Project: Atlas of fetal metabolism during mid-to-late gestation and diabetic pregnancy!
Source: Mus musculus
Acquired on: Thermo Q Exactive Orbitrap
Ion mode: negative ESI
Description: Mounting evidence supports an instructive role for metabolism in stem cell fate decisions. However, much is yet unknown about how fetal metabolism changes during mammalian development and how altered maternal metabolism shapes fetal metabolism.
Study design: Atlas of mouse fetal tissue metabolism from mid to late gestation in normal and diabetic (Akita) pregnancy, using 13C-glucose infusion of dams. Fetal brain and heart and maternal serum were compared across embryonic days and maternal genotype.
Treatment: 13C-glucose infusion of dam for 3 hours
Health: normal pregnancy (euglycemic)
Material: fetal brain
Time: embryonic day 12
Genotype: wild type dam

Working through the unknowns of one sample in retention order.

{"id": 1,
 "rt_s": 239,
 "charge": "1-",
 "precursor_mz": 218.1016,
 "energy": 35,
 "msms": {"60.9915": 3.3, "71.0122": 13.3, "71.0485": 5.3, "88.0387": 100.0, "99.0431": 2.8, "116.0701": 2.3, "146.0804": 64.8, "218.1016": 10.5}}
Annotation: pantothenic acid, CC(C)(CO)C(O)C(=O)NCCC(=O)O; C9H17NO5, [M-H]-. No standard was run.

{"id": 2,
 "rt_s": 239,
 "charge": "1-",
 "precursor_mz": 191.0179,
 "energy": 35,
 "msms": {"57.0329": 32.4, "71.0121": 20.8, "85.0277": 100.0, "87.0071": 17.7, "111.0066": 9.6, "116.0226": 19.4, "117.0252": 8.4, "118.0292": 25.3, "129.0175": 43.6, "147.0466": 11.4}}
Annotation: Likely formula C6H8O7 ([M-H]-, ion C6H7O7-). Much of the strong signal is not assigned to this ion.

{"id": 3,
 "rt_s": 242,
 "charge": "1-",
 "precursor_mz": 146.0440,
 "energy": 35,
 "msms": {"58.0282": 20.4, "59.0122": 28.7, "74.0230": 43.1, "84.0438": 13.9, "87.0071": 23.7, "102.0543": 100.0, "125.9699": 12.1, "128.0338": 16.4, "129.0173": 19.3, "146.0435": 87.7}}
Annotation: Precursor loses NH3 to 129.0173, H2O to 128.0338, CO2 to 102.0543. No formula scored well. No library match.

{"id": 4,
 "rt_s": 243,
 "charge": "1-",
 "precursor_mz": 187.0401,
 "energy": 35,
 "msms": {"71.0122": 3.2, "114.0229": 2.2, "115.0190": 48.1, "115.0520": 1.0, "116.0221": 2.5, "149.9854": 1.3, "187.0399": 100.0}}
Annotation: Ranked ion formulas (unconfirmed): C11H7O3-, score 0.62. Top candidate: [M-H]- of C11H8O3. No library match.

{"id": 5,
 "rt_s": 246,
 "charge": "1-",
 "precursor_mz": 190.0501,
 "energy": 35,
 "msms": {"71.0122": 2.7, "74.0224": 1.8, "85.0278": 4.4, "102.0542": 2.3, "115.0190": 22.6, "116.0225": 1.8, "118.0290": [25.1, "C7H4NO- (C3H4O2 lost)"], "129.0175": 3.0, "146.0440": 4.3, "190.0500": [100.0, "C10H8NO3- (precursor)"]}}
Annotation: Likely formula C10H9NO3 ([M-H]-, ion C10H8NO3-).

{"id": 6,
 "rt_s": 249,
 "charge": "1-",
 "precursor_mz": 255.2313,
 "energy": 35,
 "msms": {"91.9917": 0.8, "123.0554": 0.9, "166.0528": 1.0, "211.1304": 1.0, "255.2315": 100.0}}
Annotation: Tentative composition C16H31O2-.

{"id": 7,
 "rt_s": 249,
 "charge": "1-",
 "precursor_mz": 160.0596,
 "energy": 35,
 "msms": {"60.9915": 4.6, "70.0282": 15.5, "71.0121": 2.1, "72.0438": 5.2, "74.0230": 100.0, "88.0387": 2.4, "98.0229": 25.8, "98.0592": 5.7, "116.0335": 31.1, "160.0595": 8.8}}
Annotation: Likely N-acetyl-threonine, CC(=O)NC(C(=O)O)C(C)O (C6H11NO4, [M-H]-). Much of the strong signal is not assigned to this ion.

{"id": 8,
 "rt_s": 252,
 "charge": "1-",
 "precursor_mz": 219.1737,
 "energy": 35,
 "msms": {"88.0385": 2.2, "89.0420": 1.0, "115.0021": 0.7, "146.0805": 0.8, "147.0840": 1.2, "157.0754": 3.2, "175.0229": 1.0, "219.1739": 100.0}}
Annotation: Composition C15H23O-; not identified further. This scan alone may not settle the call.

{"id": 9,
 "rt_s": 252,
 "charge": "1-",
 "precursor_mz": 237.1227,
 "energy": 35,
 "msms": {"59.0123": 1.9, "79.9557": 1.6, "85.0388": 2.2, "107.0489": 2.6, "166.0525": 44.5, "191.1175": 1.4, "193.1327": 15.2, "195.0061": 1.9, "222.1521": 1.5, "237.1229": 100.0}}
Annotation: Tentative composition C12H17N2O3-. This scan alone may not settle the call.

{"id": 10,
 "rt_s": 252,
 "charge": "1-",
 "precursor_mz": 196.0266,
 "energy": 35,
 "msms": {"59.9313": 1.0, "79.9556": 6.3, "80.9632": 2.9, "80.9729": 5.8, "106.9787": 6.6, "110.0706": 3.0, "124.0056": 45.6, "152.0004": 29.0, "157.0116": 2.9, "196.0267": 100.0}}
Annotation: Composition C5H10NO5S-; not identified further.

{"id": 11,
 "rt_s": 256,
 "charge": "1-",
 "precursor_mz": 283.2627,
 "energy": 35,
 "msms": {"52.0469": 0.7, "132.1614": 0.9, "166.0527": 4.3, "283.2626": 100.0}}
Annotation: Tentative composition C18H35O2-.

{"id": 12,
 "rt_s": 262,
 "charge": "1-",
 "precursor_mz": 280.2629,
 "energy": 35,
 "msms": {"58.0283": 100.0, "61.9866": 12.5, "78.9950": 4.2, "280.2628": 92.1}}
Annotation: Tentative composition C18H34NO-. Much of the strong signal is not assigned to this ion.

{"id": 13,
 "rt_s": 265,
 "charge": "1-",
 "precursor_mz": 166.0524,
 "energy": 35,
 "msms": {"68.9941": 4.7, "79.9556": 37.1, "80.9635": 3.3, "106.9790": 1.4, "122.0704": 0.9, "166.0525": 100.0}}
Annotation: Reads as inorganic or metal-containing ion. This scan alone may not settle the call.

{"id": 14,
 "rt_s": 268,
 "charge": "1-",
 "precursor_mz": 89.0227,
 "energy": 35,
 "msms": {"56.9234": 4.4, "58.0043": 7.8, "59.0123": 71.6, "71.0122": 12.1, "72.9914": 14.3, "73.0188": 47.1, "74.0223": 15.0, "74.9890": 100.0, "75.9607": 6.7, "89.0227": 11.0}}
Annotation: Precursor loses H2O to 71.0122, CH2O to 59.0123. No formula scored well. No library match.

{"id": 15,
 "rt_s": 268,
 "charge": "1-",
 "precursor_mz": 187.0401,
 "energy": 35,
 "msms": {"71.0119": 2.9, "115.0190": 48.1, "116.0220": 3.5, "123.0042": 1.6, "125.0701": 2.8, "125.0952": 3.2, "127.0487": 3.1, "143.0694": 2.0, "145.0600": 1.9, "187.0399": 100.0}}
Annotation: Ranked ion formulas (unconfirmed): C11H7O3-, score 0.40. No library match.

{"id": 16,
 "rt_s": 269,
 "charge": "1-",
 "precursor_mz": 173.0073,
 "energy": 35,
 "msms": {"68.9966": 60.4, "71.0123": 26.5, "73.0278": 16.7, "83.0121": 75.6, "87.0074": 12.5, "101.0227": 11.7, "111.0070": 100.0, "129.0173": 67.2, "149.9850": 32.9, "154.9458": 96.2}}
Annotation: Tentative composition C6H5O6-. This ion alone may not settle the call. Much of the strong signal is not assigned to this ion.

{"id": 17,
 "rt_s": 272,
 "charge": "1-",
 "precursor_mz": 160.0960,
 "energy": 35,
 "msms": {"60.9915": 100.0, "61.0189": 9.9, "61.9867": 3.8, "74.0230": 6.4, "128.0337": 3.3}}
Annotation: Tentative composition C7H14NO3-. Much of the strong signal is not assigned to this ion.

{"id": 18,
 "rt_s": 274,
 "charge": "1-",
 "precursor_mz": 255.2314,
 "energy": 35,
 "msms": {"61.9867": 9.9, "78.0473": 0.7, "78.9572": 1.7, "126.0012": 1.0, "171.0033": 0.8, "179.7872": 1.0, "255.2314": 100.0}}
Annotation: Tentative composition C16H31O2-.

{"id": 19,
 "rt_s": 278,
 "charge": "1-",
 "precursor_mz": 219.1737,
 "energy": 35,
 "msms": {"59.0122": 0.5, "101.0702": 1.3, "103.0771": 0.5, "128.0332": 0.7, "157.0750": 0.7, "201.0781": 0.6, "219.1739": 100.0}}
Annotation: Tentative composition C15H23O-. This scan alone may not settle the call.

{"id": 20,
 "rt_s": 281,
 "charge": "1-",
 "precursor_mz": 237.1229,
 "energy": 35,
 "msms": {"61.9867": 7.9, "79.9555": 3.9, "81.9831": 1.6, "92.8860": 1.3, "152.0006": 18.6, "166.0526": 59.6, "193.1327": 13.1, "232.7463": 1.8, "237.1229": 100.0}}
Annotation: Tentative composition C12H17N2O3-. This scan alone may not settle the call.

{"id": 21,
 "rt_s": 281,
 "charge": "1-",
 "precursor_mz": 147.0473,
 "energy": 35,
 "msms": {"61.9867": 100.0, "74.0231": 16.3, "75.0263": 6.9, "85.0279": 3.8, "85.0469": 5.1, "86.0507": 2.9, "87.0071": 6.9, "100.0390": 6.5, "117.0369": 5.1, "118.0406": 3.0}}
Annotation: Tentative composition C5H8NO4-. The selected precursor is its M+1 isotope peak. The spectrum may be mixed.

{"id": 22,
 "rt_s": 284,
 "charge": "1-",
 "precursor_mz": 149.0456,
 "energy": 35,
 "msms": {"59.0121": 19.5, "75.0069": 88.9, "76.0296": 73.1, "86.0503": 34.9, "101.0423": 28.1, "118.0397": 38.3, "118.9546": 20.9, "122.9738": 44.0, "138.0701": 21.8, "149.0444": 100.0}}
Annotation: Tentative composition C5H9O5-. This scan alone may not settle the call. Much of the strong signal is not assigned to this ion.

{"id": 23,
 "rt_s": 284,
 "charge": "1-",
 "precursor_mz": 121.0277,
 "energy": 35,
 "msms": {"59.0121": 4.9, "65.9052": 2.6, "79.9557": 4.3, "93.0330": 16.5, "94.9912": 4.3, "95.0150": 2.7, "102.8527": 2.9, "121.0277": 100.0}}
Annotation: Precursor loses CO to 93.0330. No formula scored well. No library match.

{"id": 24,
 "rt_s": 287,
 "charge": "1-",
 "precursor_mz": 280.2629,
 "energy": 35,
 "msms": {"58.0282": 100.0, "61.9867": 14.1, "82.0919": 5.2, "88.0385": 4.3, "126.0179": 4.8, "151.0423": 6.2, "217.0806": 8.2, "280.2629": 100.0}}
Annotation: Tentative composition C18H34NO-. Much of the strong signal is not assigned to this ion.

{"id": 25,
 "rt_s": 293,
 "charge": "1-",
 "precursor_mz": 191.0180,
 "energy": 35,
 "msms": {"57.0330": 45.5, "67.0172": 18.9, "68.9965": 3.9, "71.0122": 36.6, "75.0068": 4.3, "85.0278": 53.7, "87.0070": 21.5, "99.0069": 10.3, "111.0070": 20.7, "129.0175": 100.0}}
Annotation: Composition C6H7O7-; not identified further. Much of the strong signal is not assigned to this ion.

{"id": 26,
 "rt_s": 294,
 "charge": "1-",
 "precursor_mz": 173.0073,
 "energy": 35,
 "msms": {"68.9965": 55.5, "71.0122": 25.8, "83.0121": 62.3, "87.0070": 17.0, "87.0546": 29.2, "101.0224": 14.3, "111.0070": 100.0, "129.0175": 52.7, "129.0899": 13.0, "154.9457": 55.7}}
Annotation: Tentative composition C6H5O6-. This ion alone may not settle the call. Much of the strong signal is not assigned to this ion.

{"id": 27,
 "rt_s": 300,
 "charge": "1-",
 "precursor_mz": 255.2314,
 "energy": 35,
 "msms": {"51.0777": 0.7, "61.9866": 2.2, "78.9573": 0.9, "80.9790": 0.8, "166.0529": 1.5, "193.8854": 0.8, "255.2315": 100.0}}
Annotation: Tentative composition C16H31O2-.

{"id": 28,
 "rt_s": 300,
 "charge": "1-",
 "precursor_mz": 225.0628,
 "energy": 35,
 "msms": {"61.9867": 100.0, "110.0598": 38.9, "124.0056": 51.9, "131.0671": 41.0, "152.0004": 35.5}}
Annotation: Composition C11H10N2NaO2-; not identified further. This ion alone may not settle the call. Much of the strong signal is not assigned to this ion.

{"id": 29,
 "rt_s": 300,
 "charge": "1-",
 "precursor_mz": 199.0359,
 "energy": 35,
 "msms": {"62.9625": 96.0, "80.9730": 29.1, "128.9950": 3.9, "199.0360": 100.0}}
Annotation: Tentative composition C5H12O6P-. Much of the strong signal is not assigned to this ion.

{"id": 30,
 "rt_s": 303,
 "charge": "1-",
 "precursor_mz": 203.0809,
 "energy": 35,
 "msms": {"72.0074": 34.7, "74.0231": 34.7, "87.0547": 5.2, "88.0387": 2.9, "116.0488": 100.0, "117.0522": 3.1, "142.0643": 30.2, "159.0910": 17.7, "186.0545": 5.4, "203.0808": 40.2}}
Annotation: Tentative composition C11H11N2O2-. This spectrum alone may not be enough to confirm it. Much of the strong signal is not assigned to this ion.

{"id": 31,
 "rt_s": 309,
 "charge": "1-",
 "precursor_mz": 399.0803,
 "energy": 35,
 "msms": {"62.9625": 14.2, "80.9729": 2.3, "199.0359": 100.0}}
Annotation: Possibly a dimer of the ion at 199.0359. No formula scored well. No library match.

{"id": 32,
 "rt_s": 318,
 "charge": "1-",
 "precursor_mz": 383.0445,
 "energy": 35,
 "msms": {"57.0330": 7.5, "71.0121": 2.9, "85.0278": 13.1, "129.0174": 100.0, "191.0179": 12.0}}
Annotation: Composition C12H15O14-; not identified further. This ion alone may not settle the call. Much of the strong signal is not assigned to this ion.

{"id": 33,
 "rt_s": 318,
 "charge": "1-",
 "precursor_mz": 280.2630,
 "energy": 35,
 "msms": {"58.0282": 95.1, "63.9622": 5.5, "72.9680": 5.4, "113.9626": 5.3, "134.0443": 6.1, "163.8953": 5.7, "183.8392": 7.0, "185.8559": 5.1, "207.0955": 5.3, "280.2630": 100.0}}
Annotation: Tentative composition C18H34NO-.

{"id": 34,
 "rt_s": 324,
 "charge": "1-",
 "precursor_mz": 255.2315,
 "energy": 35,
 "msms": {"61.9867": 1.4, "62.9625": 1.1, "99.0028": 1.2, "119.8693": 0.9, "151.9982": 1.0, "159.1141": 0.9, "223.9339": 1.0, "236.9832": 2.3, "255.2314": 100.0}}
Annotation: Tentative composition C16H31O2-.
